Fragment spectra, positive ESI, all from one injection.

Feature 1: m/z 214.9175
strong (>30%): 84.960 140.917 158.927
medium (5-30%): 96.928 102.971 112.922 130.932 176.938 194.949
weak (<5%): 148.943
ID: Reads as inorganic or metal-containing ion. Estimated probability 0.80. It comes off at 0.2 min.

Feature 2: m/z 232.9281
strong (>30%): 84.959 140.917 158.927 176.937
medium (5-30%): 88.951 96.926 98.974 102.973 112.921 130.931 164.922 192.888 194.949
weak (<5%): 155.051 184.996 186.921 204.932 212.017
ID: Reads as inorganic or metal-containing ion. Estimated probability 0.80. It comes off at 0.2 min.

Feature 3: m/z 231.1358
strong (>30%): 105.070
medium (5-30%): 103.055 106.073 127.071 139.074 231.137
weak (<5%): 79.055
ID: [M+H]+ of C11H14N6; best candidate, uncertain: 2-N-[(2-methylphenyl)methyl]-1,3,5-triazine-2,4,6-triamine, Cc1ccccc1CNc1nc(N)nc(N)n1. Class: Benzene and substituted derivatives. Estimated probability 0.50. It comes off at 3.4 min.
Candidates for C11H14N6 [M+H]+, with the chance of each: 50% 2-N-[(2-methylphenyl)methyl]-1,3,5-triazine-2,4,6-triamine, Cc1ccccc1CNc1nc(N)nc(N)n1; 4% 2-N-[(4-methylphenyl)methyl]-1,3,5-triazine-2,4,6-triamine, Cc1ccc(CNc2nc(N)nc(N)n2)cc1; 46% something else

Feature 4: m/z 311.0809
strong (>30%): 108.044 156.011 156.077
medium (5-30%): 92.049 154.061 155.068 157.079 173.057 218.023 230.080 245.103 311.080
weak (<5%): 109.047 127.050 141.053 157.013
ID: Likely Sulfadimethoxine, COc1cc(NS(=O)(=O)c2ccc(N)cc2)nc(OC)n1 (C12H14N4O4S, [M+H]+). Class: Benzene and substituted derivatives. Estimated probability 0.79. It comes off at 4.4 min.
Candidates for C12H14N4O4S [M+H]+, with the chance of each: 79% Sulfadimethoxine, COc1cc(NS(=O)(=O)c2ccc(N)cc2)nc(OC)n1; 9% sulphamoprine, COc1cc(OC)nc(NS(=O)(=O)c2ccc(N)cc2)n1; 5% Sulfadoxine, COc1ncnc(NS(=O)(=O)c2ccc(N)cc2)c1OC; 7% something else
Annotated peaks: m/z 92.049 C6H6N+ (piece *c1ccc(N)cc1); m/z 108.044 C6H6NO+; m/z 154.061 C6H8N3O2+ (piece *Nc1cc(OC)nc(OC)n1); m/z 156.011 C6H6NO2S+ (piece *S(=O)(=O)c1ccc(N)cc1); m/z 156.077 C6H10N3O2+ (piece *Nc1cc(OC)nc(OC)n1); m/z 218.023 C6H8N3O4S+ (piece *S(=O)(=O)Nc1cc(OC)nc(OC)n1); m/z 245.103 C12H13N4O2+ (H2O2S lost); m/z 311.080 C12H15N4O4S+ (precursor)

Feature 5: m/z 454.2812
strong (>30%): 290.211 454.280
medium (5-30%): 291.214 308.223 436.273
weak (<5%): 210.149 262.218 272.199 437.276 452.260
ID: Ion C24H40NO7+, likely [M+H]+ of C24H39NO7; structure open. Estimated probability 0.87. It comes off at 4.5 min.
Annotated peaks: m/z 290.211 C18H28NO2+; m/z 308.223 C18H30NO3+; m/z 454.280 C24H40NO7+ (precursor)

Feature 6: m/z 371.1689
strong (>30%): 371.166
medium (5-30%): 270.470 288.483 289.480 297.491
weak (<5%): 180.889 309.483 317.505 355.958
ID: Best ion formula, uncertain: C16H28NaO8+. This scan alone may not settle the call. It comes off at 4.5 min.

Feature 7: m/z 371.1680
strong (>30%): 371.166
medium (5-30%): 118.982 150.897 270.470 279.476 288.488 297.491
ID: Best ion formula, uncertain: C16H28NaO8+. This scan alone may not settle the call. It comes off at 4.5 min.

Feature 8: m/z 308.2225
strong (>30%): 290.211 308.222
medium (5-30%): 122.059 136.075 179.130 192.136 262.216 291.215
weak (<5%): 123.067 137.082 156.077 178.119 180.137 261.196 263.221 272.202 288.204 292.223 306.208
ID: Ion C18H30NO3+, likely [M+H]+ of C18H29NO3; structure open. This scan alone may not settle the call. Estimated probability 0.87. It comes off at 4.7 min.
Candidates for C18H29NO3 [M+H]+, with the chance of each: 5% 1-hydroxy-12-(5-hydroxy-6-methylpyridin-2-yl)dodecan-6-one, Cc1nc(CCCCCCC(=O)CCCCCO)ccc1O; 3% 12-(4-hydroxyanilino)dodecanoic acid, O=C(O)CCCCCCCCCCCNc1ccc(O)cc1; 3% O=C(O)CC1(CN2CC3(CCCCC3)CC2=O)CCCCC1; 89% something else
Annotated peaks: m/z 122.059 C7H8NO+; m/z 136.075 C8H10NO+; m/z 179.130 C11H17NO+•; m/z 262.216 C17H28NO+ (CH2O2 lost); m/z 290.211 C18H28NO2+ (H2O lost); m/z 308.222 C18H30NO3+ (precursor)

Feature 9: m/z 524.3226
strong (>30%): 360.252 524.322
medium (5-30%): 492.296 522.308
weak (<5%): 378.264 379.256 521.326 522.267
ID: Ion C28H46NO8+, likely [M+H]+ of C28H45NO8; structure open. Estimated probability 0.89. It comes off at 4.9 min.
Annotated peaks: m/z 360.252 C22H34NO3+; m/z 378.264 C22H36NO4+; m/z 492.296 C27H42NO7+ (CH4O lost); m/z 524.322 C28H46NO8+ (precursor)

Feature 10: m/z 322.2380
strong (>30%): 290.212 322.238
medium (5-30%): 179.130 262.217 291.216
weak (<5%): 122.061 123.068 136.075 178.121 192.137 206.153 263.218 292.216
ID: Tentatively methyl 12-(5-hydroxy-6-methyl-2-pyridinyl)dodecanoate, COC(=O)CCCCCCCCCCCc1ccc(O)c(C)n1 or a related isomer (C19H31NO3, [M+H]+). Estimated probability 0.51. It comes off at 5.3 min.
Candidates for C19H31NO3 [M+H]+, with the chance of each: 27% methyl 12-(5-hydroxy-6-methyl-2-pyridinyl)dodecanoate, COC(=O)CCCCCCCCCCCc1ccc(O)c(C)n1; 73% something else
Annotated peaks: m/z 122.061 C7H8NO+; m/z 136.075 C8H10NO+; m/z 179.130 C11H17NO+•; m/z 262.217 C17H28NO+ (C2H4O2 lost); m/z 290.212 C18H28NO2+ (CH4O lost); m/z 322.238 C19H32NO3+ (precursor)

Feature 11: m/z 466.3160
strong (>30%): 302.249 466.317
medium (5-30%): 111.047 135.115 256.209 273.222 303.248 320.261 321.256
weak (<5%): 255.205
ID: Best ion formula, uncertain: C26H44NO6+. This scan alone may not settle the call. It comes off at 5.3 min.

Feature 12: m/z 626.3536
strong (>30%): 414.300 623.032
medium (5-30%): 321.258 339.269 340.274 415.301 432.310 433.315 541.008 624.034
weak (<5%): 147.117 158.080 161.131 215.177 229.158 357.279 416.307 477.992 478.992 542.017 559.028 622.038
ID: Ion C32H52NO11+, likely [M+H]+ of C32H51NO11; structure open. Much of the strong signal is not assigned to this ion. It comes off at 5.3 min.

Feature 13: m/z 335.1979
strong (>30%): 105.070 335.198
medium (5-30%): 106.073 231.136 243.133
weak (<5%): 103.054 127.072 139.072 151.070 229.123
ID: Best ion formula, uncertain: C19H23N6+. This spectrum alone may not be enough to confirm it. Estimated probability 0.75. It comes off at 5.5 min.
Annotated peaks: m/z 103.054 C8H7+; m/z 105.070 C8H9+; m/z 335.198 C19H23N6+ (precursor)

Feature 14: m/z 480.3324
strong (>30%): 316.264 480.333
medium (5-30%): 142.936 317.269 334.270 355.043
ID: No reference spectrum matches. Formula candidates: C27H46NO6+ 0.52. If right, neutral C27H45NO6, [M+H]+. It comes off at 5.5 min.

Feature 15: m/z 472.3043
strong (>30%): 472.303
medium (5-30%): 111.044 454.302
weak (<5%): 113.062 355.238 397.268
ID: Best ion formula, uncertain: C26H43NNaO5+. This scan alone may not settle the call. It comes off at 5.8 min.

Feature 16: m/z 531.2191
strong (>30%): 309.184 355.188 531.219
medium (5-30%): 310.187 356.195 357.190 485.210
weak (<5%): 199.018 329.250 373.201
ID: Ion C26H36NaO10+, likely [M+Na]+ of C26H36O10; structure open. Estimated probability 0.90. It comes off at 6.0 min.
Annotated peaks: m/z 309.184 C21H25O2+; m/z 355.188 C20H28NaO4+; m/z 356.195 C20H29NaO4+•; m/z 373.201 C22H29O5+; m/z 531.219 C26H36NaO10+ (precursor)

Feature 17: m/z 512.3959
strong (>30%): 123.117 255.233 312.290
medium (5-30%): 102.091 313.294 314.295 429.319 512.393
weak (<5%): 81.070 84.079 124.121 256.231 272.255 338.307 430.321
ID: Ion C29H54NO6+, likely [M+H]+ of C29H53NO6; structure open. Estimated probability 0.76. It comes off at 7.3 min.
Candidates for C29H53NO6 [M+H]+, with the chance of each: 17% CCCCCCCCCCCCCC(=O)OCCN1C(C)(C)CC(OC(=O)CCC(=O)O)CC1(C)C (in silico); 83% something else
Annotated peaks: m/z 81.070 C6H9+; m/z 102.091 C5H12NO+; m/z 123.117 C9H15+; m/z 312.290 C19H38NO2+; m/z 429.319 C24H45O6+ (C5H9N lost); m/z 512.393 C29H54NO6+ (precursor)

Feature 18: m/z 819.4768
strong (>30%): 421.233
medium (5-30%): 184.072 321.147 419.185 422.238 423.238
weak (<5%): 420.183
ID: Best ion formula, uncertain: C36H78NaO14P2+. Estimated probability 0.82. It comes off at 7.3 min.

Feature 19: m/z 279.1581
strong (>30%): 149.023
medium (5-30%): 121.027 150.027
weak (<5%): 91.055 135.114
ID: Ion C16H23O4+, likely [M+H]+ of C16H22O4; structure open. Class: Benzene and substituted derivatives. This scan alone may not settle the call. Estimated probability 0.91. It comes off at 7.5 min.
Candidates for C16H22O4 [M+H]+, with the chance of each: 30% Dibutyl phthalate, CCCCOC(=O)c1ccccc1C(=O)OCCCC; 13% Diisobutyl phthalate, CC(C)COC(=O)c1ccccc1C(=O)OCC(C)C; 3% MEHP, CCCCC(CC)COC(=O)c1ccccc1C(=O)O; 54% something else
Annotated peaks: m/z 121.027 C7H5O2+; m/z 149.023 C8H5O3+

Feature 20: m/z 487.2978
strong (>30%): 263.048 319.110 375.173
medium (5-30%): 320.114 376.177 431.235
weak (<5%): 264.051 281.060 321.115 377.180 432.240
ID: [M+H]+ of C29H43O4P; best candidate, uncertain: CC(C)(C)c1cc2c(c(C(C)(C)C)c1)OP(=O)(O)Oc1c(cc(C(C)(C)C)cc1C(C)(C)C)C2. Class: Organic phosphoric acids and derivatives. Estimated probability 0.53. It comes off at 8.2 min.
Candidates for C29H43O4P [M+H]+, with the chance of each: 53% CC(C)(C)c1cc2c(c(C(C)(C)C)c1)OP(=O)(O)Oc1c(cc(C(C)(C)C)cc1C(C)(C)C)C2; 4% CC(C)(C)c1ccc2c(C(C)(C)C)c1Cc1c(C(C)(C)C)ccc(c1C(C)(C)C)OP(=O)(O)O2; 4% COP1(=O)Oc2c(cc(C(C)(C)C)cc2C(C)(C)C)-c2cc(C(C)(C)C)cc(C(C)(C)C)c2O1; 4% CC(C)(C)c1cc2c(c(C(C)(C)C)c1)Cc1c(cc(C(C)(C)C)cc1C(C)(C)C)OP(=O)(O)O2; 35% something else
Annotated peaks: m/z 263.048 C13H12O4P+; m/z 319.110 C17H20O4P+; m/z 375.173 C21H28O4P+; m/z 431.235 C25H36O4P+ (C4H8 lost)

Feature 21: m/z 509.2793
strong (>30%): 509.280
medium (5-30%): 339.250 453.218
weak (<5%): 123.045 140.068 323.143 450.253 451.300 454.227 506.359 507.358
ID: Best ion formula, uncertain: C29H43NaO4P+. Another ion of the same compound would help confirm this. It comes off at 8.2 min.

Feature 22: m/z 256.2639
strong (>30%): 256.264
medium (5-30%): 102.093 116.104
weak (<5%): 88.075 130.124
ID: The ion is C16H34NO+. This scan alone may not settle the call. It comes off at 8.3 min.

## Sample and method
Species: Homo sapiens
Mass spectrometer: maXis
Preparation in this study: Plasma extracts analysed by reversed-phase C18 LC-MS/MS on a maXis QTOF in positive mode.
Material: blood plasma
Method: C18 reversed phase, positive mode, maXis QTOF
Project: ONR - Human-Plasma - QTOF
Tags: human, plasma
Repository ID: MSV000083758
